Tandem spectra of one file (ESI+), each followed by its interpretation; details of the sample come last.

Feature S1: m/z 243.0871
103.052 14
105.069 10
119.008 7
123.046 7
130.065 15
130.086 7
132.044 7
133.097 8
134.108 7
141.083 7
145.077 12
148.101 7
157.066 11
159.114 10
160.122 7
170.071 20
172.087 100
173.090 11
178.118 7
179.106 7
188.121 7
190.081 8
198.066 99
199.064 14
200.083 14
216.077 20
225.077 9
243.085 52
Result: Tentatively lumichrome, Cc1cc2nc3[nH]c(=O)[nH]c(=O)c3nc2cc1C (C12H10N4O2, [M+H]+). Likely class: Pteridines and derivatives. This scan alone may not settle the call. RT = 4.0 min.
Assigned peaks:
- m/z 243.085 precursor
- m/z 225.077 C12H9N4O+ loss of H2O
- m/z 216.077 C11H10N3O2+ loss of HCN
- m/z 198.066 C11H8N3O+ loss of CH3NO
- m/z 172.087 C10H10N3+ loss of C2HNO2
- m/z 170.071 C10H8N3+ loss of C2H3NO2
- m/z 132.044 C8H6NO+ loss of C4H5N3O
- m/z 130.065 C9H8N+ loss of C3H3N3O2
- m/z 105.069 C8H9+ loss of C4H2N4O2
Possible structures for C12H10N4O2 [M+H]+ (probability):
- lumichrome, Cc1cc2nc3[nH]c(=O)[nH]c(=O)c3nc2cc1C: 0.54
- something else: 0.46

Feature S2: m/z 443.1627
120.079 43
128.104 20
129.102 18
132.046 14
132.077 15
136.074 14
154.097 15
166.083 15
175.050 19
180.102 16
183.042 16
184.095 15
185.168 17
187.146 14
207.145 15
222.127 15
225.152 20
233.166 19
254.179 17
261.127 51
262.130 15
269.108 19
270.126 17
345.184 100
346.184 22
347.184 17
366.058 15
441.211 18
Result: Mass differences fit H3PO4 to 345.184. Low-mass fragments fit 129.102 C6H13N2O+. Formula: undetermined. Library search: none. RT = 4.3 min

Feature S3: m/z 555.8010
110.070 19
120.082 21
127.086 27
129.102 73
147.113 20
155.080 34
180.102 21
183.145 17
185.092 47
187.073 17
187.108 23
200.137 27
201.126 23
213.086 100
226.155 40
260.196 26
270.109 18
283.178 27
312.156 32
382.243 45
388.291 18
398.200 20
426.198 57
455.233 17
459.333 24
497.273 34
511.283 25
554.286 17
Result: Low-mass fragments fit 110.070 C5H8N3+. Possible markers: 110.070 (histidine immonium). Formula: undetermined. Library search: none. RT = 4.3 min

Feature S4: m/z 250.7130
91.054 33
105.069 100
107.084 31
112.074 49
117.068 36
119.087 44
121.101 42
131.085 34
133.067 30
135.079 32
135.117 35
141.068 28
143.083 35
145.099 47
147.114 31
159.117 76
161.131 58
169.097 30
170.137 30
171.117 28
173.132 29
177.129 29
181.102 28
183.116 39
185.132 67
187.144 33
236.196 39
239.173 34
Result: Formula: undetermined. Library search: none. RT = 4.4 min

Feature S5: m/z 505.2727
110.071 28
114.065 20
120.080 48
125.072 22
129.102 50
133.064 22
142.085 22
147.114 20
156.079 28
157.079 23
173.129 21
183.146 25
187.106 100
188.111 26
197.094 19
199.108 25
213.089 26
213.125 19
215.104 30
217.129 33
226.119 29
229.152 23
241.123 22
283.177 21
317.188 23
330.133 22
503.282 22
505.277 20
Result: Low-mass fragments fit 156.079 C11H10N+, 129.102 C6H13N2O+, 120.080 C8H10N+, 114.065 C4H8N3O+. Possible markers: 120.080 (phenylalanine immonium). Formula: undetermined. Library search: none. RT = 4.2 min

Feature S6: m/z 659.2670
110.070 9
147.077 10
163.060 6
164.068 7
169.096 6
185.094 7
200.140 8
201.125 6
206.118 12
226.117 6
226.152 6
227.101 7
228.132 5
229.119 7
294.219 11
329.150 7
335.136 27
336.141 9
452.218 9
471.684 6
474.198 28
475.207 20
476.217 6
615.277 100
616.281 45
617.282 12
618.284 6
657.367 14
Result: Ion C33H40N4NaO9+, likely [M+Na]+ of C33H40N4O9; structure open. Another ion of the same compound would help confirm this. RT = 4.1 min.
Assigned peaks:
- m/z 615.277 C32H40N4NaO7+ loss of CO2
- m/z 229.119 C13H18NaO2+
- m/z 227.101 C10H15N2O4+
- m/z 226.152 C9H21N3NaO2+
- m/z 226.117 C10H16N3O3+
- m/z 206.118 C12H16NO2+
- m/z 200.140 C12H19NNa+
- m/z 169.096 C8H13N2O2+
- m/z 164.068 C7H11NNaO2+
- m/z 147.077 C8H12NaO+
- m/z 110.070 C5H8N3+

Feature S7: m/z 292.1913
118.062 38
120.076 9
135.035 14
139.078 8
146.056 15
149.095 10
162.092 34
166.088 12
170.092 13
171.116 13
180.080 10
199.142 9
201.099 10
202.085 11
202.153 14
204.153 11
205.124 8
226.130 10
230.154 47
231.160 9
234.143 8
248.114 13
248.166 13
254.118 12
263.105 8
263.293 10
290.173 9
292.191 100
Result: Best ion formula, uncertain: C17H26NO3+. This scan alone may not settle the call. RT = 4.2 min

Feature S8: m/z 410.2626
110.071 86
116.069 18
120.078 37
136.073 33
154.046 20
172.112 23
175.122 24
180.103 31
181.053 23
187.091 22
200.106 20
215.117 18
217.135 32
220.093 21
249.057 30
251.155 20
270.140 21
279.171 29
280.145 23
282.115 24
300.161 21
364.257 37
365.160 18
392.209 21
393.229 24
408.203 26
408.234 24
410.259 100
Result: Mass differences fit CH2O2 to 364.257. Low-mass fragments fit 172.112 C12H14N+, 116.069 C5H10NO2+. Formula: undetermined. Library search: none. RT = 4.5 min

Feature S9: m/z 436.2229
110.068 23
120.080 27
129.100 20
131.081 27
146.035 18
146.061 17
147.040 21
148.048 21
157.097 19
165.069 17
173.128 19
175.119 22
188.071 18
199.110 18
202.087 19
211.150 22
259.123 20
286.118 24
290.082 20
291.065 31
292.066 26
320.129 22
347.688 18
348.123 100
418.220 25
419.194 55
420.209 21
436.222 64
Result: Best ion formula, uncertain: C25H30N3O4+. RT = 4.0 min.
Assigned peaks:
- m/z 436.222 precursor
- m/z 419.194 C25H27N2O4+ loss of NH3
- m/z 348.123 C21H18NO4+ loss of C4H12N2
- m/z 320.129 C23H16N2+•
- m/z 291.065 C18H11O4+ loss of C7H19N3
- m/z 286.118 C15H16N3O3+ loss of C10H14O
- m/z 259.123 C18H15N2+ loss of C7H15NO4
- m/z 188.071 C11H10NO2+
- m/z 173.128 C8H17N2O2+
- m/z 165.069 C13H9+
- m/z 157.097 C7H13N2O2+
- m/z 147.040 C4H7N2O4+
- m/z 146.035 C9H6O2+•
- m/z 131.081 C5H11N2O2+
- m/z 120.080 C8H10N+

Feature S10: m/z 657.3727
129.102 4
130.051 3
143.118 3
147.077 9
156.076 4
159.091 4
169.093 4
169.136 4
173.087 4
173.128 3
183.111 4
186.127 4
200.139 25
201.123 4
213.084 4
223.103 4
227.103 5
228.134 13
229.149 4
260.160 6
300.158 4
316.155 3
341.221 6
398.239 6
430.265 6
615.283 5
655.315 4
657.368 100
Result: Low-mass fragments fit 156.076 C6H10N3O2+, 143.118 C7H15N2O+, 129.102 C6H13N2O+. Formula: undetermined. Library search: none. RT = 4.1 min

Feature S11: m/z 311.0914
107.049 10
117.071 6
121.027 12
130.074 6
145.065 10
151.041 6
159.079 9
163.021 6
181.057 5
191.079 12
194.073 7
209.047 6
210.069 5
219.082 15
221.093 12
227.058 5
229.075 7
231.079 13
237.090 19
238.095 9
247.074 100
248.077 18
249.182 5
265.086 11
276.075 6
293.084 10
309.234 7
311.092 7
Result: Ion C18H15O5+, likely [M+H]+ of C18H14O5; structure open. RT = 4.3 min.
Assigned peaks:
- m/z 311.092 precursor
- m/z 265.086 C17H13O3+ loss of CH2O2
- m/z 247.074 C17H11O2+ loss of CH2O2 + H2O
- m/z 237.090 C16H13O2+ loss of C2H2O3
- m/z 231.079 C17H11O+ loss of CH4O4
- m/z 159.079 C11H11O+ loss of C7H4O4
- m/z 145.065 C10H9O+ loss of C8H6O4
- m/z 121.027 C7H5O2+ loss of C11H10O3
- m/z 107.049 C7H7O+

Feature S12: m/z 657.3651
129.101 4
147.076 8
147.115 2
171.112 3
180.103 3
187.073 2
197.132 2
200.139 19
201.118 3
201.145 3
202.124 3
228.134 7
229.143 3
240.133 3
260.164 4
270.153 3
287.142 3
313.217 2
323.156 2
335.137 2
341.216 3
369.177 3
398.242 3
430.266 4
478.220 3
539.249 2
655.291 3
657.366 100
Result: Low-mass fragments fit 147.076 C5H11N2O3+. Formula: undetermined. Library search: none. RT = 4.0 min

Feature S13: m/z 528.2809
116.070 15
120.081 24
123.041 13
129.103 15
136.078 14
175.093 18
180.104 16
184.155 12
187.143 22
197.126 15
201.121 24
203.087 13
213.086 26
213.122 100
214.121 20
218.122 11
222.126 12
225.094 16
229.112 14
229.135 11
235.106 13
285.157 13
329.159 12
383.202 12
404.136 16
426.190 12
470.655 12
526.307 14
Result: Low-mass fragments fit 116.070 C5H10NO2+. Formula: undetermined. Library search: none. RT = 4.3 min

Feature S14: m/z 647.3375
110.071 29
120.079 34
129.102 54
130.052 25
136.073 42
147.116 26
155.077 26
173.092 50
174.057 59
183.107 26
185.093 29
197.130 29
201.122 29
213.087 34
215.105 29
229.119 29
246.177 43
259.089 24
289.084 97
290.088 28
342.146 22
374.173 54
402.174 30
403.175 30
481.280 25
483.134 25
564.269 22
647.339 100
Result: Low-mass fragments fit 147.116 C11H15+, 129.102 C6H13N2O+. Formula: undetermined. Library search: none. RT = 4.1 min

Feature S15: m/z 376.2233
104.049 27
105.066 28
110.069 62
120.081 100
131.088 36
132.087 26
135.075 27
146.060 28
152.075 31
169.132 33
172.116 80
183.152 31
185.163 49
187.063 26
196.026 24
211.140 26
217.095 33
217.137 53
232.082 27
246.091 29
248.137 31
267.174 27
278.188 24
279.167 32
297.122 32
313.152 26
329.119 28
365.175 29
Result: Best ion formula, uncertain: C20H30N3O4+. RT = 4.2 min

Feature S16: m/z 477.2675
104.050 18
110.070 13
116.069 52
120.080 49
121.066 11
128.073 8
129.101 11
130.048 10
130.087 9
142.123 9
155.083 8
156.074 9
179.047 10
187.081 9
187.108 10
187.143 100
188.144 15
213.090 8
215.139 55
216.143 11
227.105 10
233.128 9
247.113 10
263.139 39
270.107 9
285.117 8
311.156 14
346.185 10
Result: Low-mass fragments fit 142.123 C8H16NO+, 130.087 C6H12NO2+, 120.080 C8H10N+, 110.070 C5H8N3+. Possible markers: 120.080 (phenylalanine immonium). Formula: undetermined. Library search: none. RT = 4.1 min

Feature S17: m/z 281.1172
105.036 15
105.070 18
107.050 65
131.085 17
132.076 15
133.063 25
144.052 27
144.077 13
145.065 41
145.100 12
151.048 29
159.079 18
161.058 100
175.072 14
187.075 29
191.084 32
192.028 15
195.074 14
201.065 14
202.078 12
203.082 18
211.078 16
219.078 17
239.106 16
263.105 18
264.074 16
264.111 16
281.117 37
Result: The ion is C18H17O3+. RT = 4.3 min

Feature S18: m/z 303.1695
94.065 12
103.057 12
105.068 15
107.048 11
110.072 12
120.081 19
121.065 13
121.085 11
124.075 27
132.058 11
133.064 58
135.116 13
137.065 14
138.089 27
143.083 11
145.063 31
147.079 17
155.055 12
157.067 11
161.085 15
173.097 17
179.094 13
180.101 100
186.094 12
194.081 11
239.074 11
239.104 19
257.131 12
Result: Best ion formula, uncertain: C17H23N2O3+. RT = 4.2 min.
Assigned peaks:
- m/z 239.104 C16H15O2+ loss of CH8N2O
- m/z 194.081 C10H12NO3+ loss of C7H11N
- m/z 180.101 C10H14NO2+ loss of C7H9NO
- m/z 179.094 C10H13NO2+•
- m/z 147.079 C10H11O+ loss of C7H12N2O2
- m/z 135.116 C10H15+ loss of C7H8N2O3
- m/z 133.064 C9H9O+ loss of C8H14N2O2
- m/z 124.075 C7H10NO+ loss of C10H13NO2
- m/z 121.085 C5H13O3+ loss of C12H10N2
- m/z 121.065 C8H9O+ loss of C9H14N2O2
- m/z 107.048 C7H7O+ loss of C10H16N2O2
- m/z 94.065 C6H8N+

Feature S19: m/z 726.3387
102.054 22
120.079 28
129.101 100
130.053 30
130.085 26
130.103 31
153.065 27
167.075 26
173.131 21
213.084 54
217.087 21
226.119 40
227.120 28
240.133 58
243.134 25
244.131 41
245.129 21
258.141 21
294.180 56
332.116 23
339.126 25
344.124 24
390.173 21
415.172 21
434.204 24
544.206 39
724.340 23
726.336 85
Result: Low-mass fragments fit 173.131 C13H17+, 102.054 C4H8NO2+. Formula: undetermined. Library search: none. RT = 4.3 min

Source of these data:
Organism: Mus musculus
MS platform: maXis
Study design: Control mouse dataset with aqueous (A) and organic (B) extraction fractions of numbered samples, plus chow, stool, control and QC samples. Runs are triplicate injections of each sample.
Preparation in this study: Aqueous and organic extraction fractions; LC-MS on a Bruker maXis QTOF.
Extract: aqueous
Data set: Mouse dataset
Tags: Mouse
